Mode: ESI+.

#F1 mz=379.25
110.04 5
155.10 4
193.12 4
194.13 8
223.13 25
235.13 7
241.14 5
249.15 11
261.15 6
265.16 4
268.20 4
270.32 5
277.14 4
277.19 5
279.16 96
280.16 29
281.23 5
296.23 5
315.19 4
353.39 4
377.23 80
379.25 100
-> Ion formula probably C20H36NaO5+. This ion alone may not settle the call. It comes off at 7.4 min.

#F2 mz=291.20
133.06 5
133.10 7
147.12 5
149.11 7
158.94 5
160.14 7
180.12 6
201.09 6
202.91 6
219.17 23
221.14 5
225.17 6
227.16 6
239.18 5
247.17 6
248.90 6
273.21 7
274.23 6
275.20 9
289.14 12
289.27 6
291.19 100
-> Ion formula probably C18H27O3+. It comes off at 5.8 min.

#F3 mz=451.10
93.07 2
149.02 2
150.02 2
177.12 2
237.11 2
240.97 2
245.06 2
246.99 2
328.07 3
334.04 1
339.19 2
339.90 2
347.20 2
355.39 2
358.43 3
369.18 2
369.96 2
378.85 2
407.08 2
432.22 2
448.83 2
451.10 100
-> Ion formula probably C22H20NaO9+. This ion alone may not settle the call. It comes off at 4.3 min.

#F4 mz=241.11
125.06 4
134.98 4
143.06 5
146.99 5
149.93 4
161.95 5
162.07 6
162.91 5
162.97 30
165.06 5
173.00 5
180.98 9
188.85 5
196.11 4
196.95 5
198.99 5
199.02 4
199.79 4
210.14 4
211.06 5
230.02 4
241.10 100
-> Ion formula probably C12H17O5+. This ion alone may not settle the call. It comes off at 2.9 min.

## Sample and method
Source: Cyanobacteria
MS platform: maXis
Preparation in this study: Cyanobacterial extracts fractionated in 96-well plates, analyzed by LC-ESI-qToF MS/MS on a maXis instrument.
Run details: method: LC-ESI-qToF MS/MS, maXis
Data set: Cyanobacteria
MassIVE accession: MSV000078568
